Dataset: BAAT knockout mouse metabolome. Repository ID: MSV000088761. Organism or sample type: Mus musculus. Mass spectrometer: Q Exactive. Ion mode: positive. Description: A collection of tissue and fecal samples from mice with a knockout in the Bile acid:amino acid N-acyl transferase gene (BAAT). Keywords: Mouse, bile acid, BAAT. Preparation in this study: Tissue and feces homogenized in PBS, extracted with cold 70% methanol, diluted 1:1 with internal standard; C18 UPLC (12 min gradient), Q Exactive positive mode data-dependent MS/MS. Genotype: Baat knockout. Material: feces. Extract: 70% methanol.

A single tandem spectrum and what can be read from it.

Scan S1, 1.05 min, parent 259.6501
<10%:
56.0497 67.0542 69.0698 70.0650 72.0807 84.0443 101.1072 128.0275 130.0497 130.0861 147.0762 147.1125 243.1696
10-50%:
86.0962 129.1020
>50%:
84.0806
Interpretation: Unknown.
